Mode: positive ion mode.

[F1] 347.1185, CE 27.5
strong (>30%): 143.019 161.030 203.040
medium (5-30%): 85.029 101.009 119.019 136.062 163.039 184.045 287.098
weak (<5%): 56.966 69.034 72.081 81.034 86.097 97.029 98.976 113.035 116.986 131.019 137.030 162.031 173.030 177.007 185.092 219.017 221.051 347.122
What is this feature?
Losses from the precursor: C2H4O2 to 287.098. Fragments with one fitting formula: 136.062 C5H6N5+, 85.029 C4H5O2+.

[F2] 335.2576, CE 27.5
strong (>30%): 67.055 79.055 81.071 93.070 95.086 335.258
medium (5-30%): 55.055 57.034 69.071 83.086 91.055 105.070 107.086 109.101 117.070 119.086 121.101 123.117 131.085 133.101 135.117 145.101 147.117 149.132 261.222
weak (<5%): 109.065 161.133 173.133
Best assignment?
A weak lead: MG 18:3, C21H36O4, [M+H-H2O]+. Estimated probability 0.60.
Peaks: 55.055 C4H7+; 57.034 C3H5O+; 67.055 C5H7+; 69.071 C5H9+; 79.055 C6H7+; 81.071 C6H9+; 83.086 C6H11+; 91.055 C7H7+; 93.070 C7H9+; 95.086 C7H11+; 105.070 C8H9+; 107.086 C8H11+; 109.065 C7H9O+; 109.101 C8H13+; 117.070 C9H9+; 119.086 C9H11+; 121.101 C9H13+; 123.117 C9H15+; 131.085 C10H11+; 133.101 C10H13+; 135.117 C10H15+; 145.101 C11H13+; 147.117 C11H15+; 149.132 C11H17+; 161.133 C12H17+; 173.133 C13H17+; 261.222 C18H29O+ loss of C3H6O2; 335.258 precursor

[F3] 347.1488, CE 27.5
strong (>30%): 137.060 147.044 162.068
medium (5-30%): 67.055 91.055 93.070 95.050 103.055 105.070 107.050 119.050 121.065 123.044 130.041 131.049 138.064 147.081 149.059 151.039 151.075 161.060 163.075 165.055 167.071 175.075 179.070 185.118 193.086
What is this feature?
Likely formula C19H22O6 ([M+H]+, ion C19H23O6+). Estimated probability 0.79.
Peaks: 67.055 C5H7+; 91.055 C7H7+; 93.070 C7H9+; 95.050 C6H7O+; 103.055 C8H7+; 105.070 C8H9+; 107.050 C7H7O+; 119.050 C8H7O+; 121.065 C8H9O+; 123.044 C7H7O2+; 131.049 C9H7O+; 137.060 C8H9O2+; 147.044 C9H7O2+; 147.081 C10H11O+; 149.059 C9H9O2+; 151.039 C8H7O3+; 151.075 C9H11O2+; 161.060 C10H9O2+; 162.068 C10H10O2+•; 163.075 C10H11O2+; 165.055 C9H9O3+; 167.071 C9H11O3+; 175.075 C11H11O2+; 179.070 C10H11O3+; 185.118 C10H17O3+; 193.086 C11H13O3+
Chance of each structure: COc1cc(C2Oc3cc(CCCO)ccc3OC2CO)ccc1O as [M+H]+: 29%; Cedrusin, COc1cc(C2Oc3c(O)cc(CCCO)cc3C2CO)ccc1O as [M+H]+: 6%; COc1cc(C(O)C(CO)Oc2ccc(CCCO)cc2O)ccc1O as [M+H-H2O]+: 6%; other: 59%

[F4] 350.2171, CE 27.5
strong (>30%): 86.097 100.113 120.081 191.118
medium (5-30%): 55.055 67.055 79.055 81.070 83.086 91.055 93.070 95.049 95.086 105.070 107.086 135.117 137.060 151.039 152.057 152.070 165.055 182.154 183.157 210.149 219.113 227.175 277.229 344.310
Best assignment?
Tentative composition C16H32NO7+. This spectrum alone may not be enough to confirm it. Estimated probability 0.61.
Peaks: 55.055 C4H7+; 67.055 C5H7+; 79.055 C6H7+; 81.070 C6H9+; 83.086 C6H11+; 91.055 C7H7+; 93.070 C7H9+; 95.049 C6H7O+; 95.086 C7H11+; 105.070 C8H9+; 107.086 C8H11+; 135.117 C10H15+; 137.060 C8H9O2+; 151.039 C8H7O3+; 152.070 C8H10NO2+; 165.055 C9H9O3+; 182.154 C11H20NO+

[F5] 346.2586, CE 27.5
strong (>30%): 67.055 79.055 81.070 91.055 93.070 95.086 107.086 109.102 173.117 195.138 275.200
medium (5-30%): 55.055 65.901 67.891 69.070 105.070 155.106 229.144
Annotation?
Likely formula C18H32O5 ([M+NH4]+, ion C18H36NO5+). Estimated probability 0.83.
Peaks: 55.055 C4H7+; 67.055 C5H7+; 69.070 C5H9+; 79.055 C6H7+; 81.070 C6H9+; 91.055 C7H7+; 93.070 C7H9+; 95.086 C7H11+; 105.070 C8H9+; 107.086 C8H11+; 109.102 C8H13+; 155.106 C9H15O2+; 173.117 C9H17O3+; 229.144 C12H21O4+

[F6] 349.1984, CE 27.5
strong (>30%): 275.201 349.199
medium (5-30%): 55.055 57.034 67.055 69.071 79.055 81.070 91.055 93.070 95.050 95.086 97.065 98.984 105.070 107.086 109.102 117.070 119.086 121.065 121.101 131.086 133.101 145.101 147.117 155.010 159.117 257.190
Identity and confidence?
Likely formula C18H30O5 ([M+Na]+, ion C18H30NaO5+). Estimated probability 0.81.
Peaks: 55.055 C4H7+; 57.034 C3H5O+; 67.055 C5H7+; 69.071 C5H9+; 79.055 C6H7+; 81.070 C6H9+; 91.055 C7H7+; 93.070 C7H9+; 95.050 C6H7O+; 95.086 C7H11+; 97.065 C6H9O+; 105.070 C8H9+; 107.086 C8H11+; 109.102 C8H13+; 117.070 C9H9+; 119.086 C9H11+; 121.065 C8H9O+; 121.101 C9H13+; 131.086 C10H11+; 133.101 C10H13+; 145.101 C11H13+; 147.117 C11H15+; 159.117 C12H15+; 257.190 C18H25O+ loss of H5NaO4; 275.201 C18H27O2+ loss of H3NaO3; 349.199 precursor

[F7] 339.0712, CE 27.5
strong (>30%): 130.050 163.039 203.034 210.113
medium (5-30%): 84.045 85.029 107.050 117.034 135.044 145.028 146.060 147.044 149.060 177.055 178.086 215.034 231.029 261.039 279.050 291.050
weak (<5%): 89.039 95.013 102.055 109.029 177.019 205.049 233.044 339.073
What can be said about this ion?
Likely formula C15H14O9 ([M+H]+, ion C15H15O9+). Estimated probability 0.78.
Peaks: 85.029 C4H5O2+; 89.039 C7H5+; 95.013 C5H3O2+; 107.050 C7H7O+; 109.029 C6H5O2+; 117.034 C8H5O+; 135.044 C8H7O2+; 145.028 C9H5O2+; 147.044 C9H7O2+; 149.060 C9H9O2+; 163.039 C9H7O3+; 177.019 C9H5O4+; 177.055 C10H9O3+; 203.034 C11H7O4+; 205.049 C11H9O4+; 215.034 C12H7O4+; 231.029 C12H7O5+; 261.039 C13H9O6+ loss of C2H6O3; 279.050 C13H11O7+ loss of C2H4O2; 291.050 C14H11O7+ loss of CH4O2; 339.073 precursor

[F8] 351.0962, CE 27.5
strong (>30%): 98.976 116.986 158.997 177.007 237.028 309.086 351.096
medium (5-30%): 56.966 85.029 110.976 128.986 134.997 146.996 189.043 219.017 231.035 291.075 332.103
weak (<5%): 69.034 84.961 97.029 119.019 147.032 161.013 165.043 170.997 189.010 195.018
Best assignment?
Probably not a sample metabolite as such: calcium adduct ion, CaC12H23O9+. Estimated probability 0.72.

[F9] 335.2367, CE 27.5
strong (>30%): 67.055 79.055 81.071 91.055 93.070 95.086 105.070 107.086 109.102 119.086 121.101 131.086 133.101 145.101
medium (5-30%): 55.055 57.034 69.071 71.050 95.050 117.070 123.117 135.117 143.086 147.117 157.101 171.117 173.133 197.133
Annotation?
Tentative composition C24H31O+. This spectrum alone may not be enough to confirm it. Estimated probability 0.59.
Peaks: 55.055 C4H7+; 57.034 C3H5O+; 67.055 C5H7+; 69.071 C5H9+; 71.050 C4H7O+; 79.055 C6H7+; 81.071 C6H9+; 91.055 C7H7+; 93.070 C7H9+; 95.050 C6H7O+; 95.086 C7H11+; 105.070 C8H9+; 107.086 C8H11+; 109.102 C8H13+; 117.070 C9H9+; 119.086 C9H11+; 121.101 C9H13+; 123.117 C9H15+; 131.086 C10H11+; 133.101 C10H13+; 135.117 C10H15+; 143.086 C11H11+; 145.101 C11H13+; 147.117 C11H15+; 157.101 C12H13+; 171.117 C13H15+; 173.133 C13H17+; 197.133 C15H17+

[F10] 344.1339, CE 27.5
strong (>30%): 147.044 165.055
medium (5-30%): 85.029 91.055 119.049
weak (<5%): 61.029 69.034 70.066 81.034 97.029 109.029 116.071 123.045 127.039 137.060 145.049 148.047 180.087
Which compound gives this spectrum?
Tentatively Coumaroyl Hexoside, O=C(C=Cc1ccc(O)cc1)OC1OC(CO)C(O)C(O)C1O or a related isomer (C15H18O8, [M+NH4]+). Likely class: Cinnamic acids and derivatives. Estimated probability 0.55.
Peaks: 85.029 C4H5O2+; 91.055 C7H7+; 119.049 C8H7O+; 147.044 C9H7O2+; 165.055 C9H9O3+
Chance of each structure for C15H18O8 [M+NH4]+: Coumaroyl Hexoside, O=C(C=Cc1ccc(O)cc1)OC1OC(CO)C(O)C(O)C1O: 55%; O=C(C=Cc1ccccc1O)OC1OC(CO)C(O)C(O)C1O: 5%; O=C(C=Cc1ccc(O)cc1)OCC1OC(O)C(O)C(O)C1O: 4%; O=C(O)C=Cc1ccc(OC2OC(CO)C(O)C(O)C2O)cc1: 4%; other: 32%

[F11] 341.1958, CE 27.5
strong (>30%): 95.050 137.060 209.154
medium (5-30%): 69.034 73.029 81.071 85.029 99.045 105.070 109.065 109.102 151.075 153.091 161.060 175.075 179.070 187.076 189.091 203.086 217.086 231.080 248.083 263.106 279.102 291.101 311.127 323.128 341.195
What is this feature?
Tentative composition C18H29O6+. Estimated probability 0.77.
Peaks: 69.034 C4H5O+; 73.029 C3H5O2+; 81.071 C6H9+; 85.029 C4H5O2+; 95.050 C6H7O+; 99.045 C5H7O2+; 105.070 C8H9+; 109.065 C7H9O+; 109.102 C8H13+; 137.060 C8H9O2+; 151.075 C9H11O2+; 153.091 C9H13O2+; 161.060 C10H9O2+; 175.075 C11H11O2+; 179.070 C10H11O3+; 187.076 C12H11O2+; 209.154 C13H21O2+; 341.195 precursor

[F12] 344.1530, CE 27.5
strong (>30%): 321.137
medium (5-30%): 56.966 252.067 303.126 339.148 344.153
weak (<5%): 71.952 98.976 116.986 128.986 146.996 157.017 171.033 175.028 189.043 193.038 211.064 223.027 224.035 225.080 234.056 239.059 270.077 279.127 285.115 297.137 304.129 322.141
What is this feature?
Probably not a sample metabolite as such: calcium adduct ion, CaC18H26NO3+. Estimated probability 0.65.

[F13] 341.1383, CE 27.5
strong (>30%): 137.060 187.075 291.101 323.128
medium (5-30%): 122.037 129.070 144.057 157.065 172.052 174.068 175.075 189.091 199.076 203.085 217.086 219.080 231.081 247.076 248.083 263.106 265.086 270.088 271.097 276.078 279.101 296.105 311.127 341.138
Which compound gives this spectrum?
[M+H-H2O]+ of C20H22O6, probably pinoresinol, COc1cc(C2OCC3C(c4ccc(O)c(OC)c4)OCC23)ccc1O. Estimated probability 0.71.
Peaks: 129.070 C10H9+; 137.060 C8H9O2+; 157.065 C11H9O+; 174.068 C11H10O2+•; 175.075 C11H11O2+; 187.075 C12H11O2+; 189.091 C12H13O2+; 199.076 C13H11O2+; 203.085 C16H11+; 217.086 C13H13O3+; 219.080 C16H11O+; 231.081 C17H11O+; 247.076 C17H11O2+ loss of C3H10O3; 263.106 C18H15O2+ loss of C2H6O3; 265.086 C17H13O3+ loss of C3H8O2; 271.097 C16H15O4+ loss of C4H6O; 291.101 C19H15O3+ loss of CH6O2; 296.105 C18H16O4+•; 311.127 C19H19O4+ loss of CH2O; 323.128 C20H19O4+ loss of H2O; 341.138 precursor
Chance of each structure for C20H22O6 [M+H-H2O]+: pinoresinol, COc1cc(C2OCC3C(c4ccc(O)c(OC)c4)OCC23)ccc1O: 71%; COc1cc(C2c3cc(O)c(OC)cc3CC3C(O)OCC23)ccc1O: 8%; COc1cc(C2c3cc(O)c(OC)cc3C(O)C3COCC23)ccc1O: 7%; other: 14%

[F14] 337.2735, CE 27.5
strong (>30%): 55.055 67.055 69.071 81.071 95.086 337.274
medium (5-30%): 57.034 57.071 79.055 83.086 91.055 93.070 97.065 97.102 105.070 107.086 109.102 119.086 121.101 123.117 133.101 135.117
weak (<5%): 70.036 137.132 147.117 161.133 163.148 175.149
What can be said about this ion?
Probably MG 18:2, C21H38O4, as [M+H-H2O]+. Estimated probability 0.70.
Peaks: 55.055 C4H7+; 57.034 C3H5O+; 57.071 C4H9+; 67.055 C5H7+; 69.071 C5H9+; 79.055 C6H7+; 81.071 C6H9+; 83.086 C6H11+; 91.055 C7H7+; 93.070 C7H9+; 95.086 C7H11+; 97.065 C6H9O+; 97.102 C7H13+; 105.070 C8H9+; 107.086 C8H11+; 109.102 C8H13+; 119.086 C9H11+; 121.101 C9H13+; 123.117 C9H15+; 133.101 C10H13+; 135.117 C10H15+; 137.132 C10H17+; 147.117 C11H15+; 161.133 C12H17+; 337.274 precursor

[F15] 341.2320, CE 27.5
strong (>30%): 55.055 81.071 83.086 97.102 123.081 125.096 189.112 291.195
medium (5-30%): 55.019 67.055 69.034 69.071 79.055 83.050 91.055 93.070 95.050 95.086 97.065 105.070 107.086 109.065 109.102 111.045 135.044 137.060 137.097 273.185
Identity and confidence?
A weak lead: FA 18:3;O3 methyl ester, C19H32O5, [M+H]+. Estimated probability 0.54.
Peaks: 55.019 C3H3O+; 55.055 C4H7+; 67.055 C5H7+; 69.034 C4H5O+; 69.071 C5H9+; 79.055 C6H7+; 81.071 C6H9+; 83.050 C5H7O+; 83.086 C6H11+; 91.055 C7H7+; 93.070 C7H9+; 95.050 C6H7O+; 95.086 C7H11+; 97.065 C6H9O+; 97.102 C7H13+; 105.070 C8H9+; 107.086 C8H11+; 109.065 C7H9O+; 109.102 C8H13+; 111.045 C6H7O2+; 123.081 C8H11O+; 125.096 C8H13O+; 135.044 C8H7O2+; 137.060 C8H9O2+; 137.097 C9H13O+; 189.112 C9H17O4+; 273.185 C18H25O2+ loss of CH8O3; 291.195 C18H27O3+ loss of CH6O2

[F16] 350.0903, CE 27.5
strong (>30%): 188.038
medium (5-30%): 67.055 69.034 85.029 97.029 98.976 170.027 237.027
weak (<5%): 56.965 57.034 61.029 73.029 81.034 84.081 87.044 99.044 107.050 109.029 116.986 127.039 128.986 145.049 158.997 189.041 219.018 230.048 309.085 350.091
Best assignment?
Likely formula C13H19NO8S ([M+H]+, ion C13H20NO8S+). Estimated probability 0.80.
Peaks: 67.055 C5H7+; 69.034 C4H5O+; 85.029 C4H5O2+; 97.029 C5H5O2+; 98.976 H3O4S+; 127.039 C6H7O3+; 170.027 C7H8NO2S+; 188.038 C7H10NO3S+; 350.091 precursor

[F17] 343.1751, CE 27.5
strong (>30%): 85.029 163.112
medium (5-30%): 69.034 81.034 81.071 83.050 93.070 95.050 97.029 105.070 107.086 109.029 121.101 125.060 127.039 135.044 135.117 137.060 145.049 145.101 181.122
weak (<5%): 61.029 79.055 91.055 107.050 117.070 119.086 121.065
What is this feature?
Likely formula C17H26O7 ([M+H]+, ion C17H27O7+). Estimated probability 0.75.
Peaks: 61.029 C2H5O2+; 69.034 C4H5O+; 79.055 C6H7+; 81.034 C5H5O+; 81.071 C6H9+; 83.050 C5H7O+; 85.029 C4H5O2+; 91.055 C7H7+; 93.070 C7H9+; 95.050 C6H7O+; 97.029 C5H5O2+; 105.070 C8H9+; 107.086 C8H11+; 109.029 C6H5O2+; 119.086 C9H11+; 121.065 C8H9O+; 121.101 C9H13+; 125.060 C7H9O2+; 127.039 C6H7O3+; 135.044 C8H7O2+; 135.117 C10H15+; 137.060 C8H9O2+; 145.049 C6H9O4+; 145.101 C11H13+; 163.112 C11H15O+; 181.122 C11H17O2+
Chance of each structure for C17H26O7 [M+H]+: Jasmolone glucoside, CCC=CCC1=C(C)C(OC2OC(CO)C(O)C(O)C2O)CC1=O: 13%; other: 87%

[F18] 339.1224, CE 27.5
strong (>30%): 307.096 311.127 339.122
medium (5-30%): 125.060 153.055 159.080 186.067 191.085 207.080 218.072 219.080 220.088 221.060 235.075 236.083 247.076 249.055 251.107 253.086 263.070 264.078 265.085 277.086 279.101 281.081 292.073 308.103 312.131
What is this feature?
Ion formula C20H19O5+; adduct and structure open. Estimated probability 1.00.
Peaks: 125.060 C7H9O2+; 153.055 C8H9O3+; 159.080 C11H11O+; 186.067 C12H10O2+•; 191.085 C15H11+; 207.080 C15H11O+; 218.072 C16H10O+•; 219.080 C16H11O+; 220.088 C16H12O+•; 221.060 C15H9O2+; 235.075 C16H11O2+; 247.076 C17H11O2+ loss of C3H8O3; 249.055 C16H9O3+ loss of C4H10O2; 251.107 C17H15O2+ loss of C3H4O3; 253.086 C16H13O3+ loss of C4H6O2; 263.070 C17H11O3+ loss of C3H8O2; 264.078 C17H12O3+•; 277.086 C18H13O3+ loss of C2H6O2; 279.101 C18H15O3+ loss of C2H4O2; 281.081 C17H13O4+ loss of C3H6O; 339.122 precursor

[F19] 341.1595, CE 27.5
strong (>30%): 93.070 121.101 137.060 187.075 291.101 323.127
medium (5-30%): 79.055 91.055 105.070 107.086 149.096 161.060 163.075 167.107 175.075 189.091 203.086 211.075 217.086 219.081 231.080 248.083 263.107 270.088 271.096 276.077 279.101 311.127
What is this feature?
Tentative composition C17H25O7+. Estimated probability 0.78.
Peaks: 79.055 C6H7+; 91.055 C7H7+; 93.070 C7H9+; 105.070 C8H9+; 107.086 C8H11+; 121.101 C9H13+; 137.060 C8H9O2+; 149.096 C10H13O+; 161.060 C10H9O2+; 163.075 C10H11O2+; 167.107 C10H15O2+; 175.075 C11H11O2+; 187.075 C12H11O2+; 189.091 C12H13O2+; 211.075 C14H11O2+; 271.096 C16H15O4+ loss of CH10O3

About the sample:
Organism listed for the study: Lonicera japonica
Acquired on: Q Exactive
Data set: Reference metabolome of Lonicera japonica, several tissues, redundant spectra removed
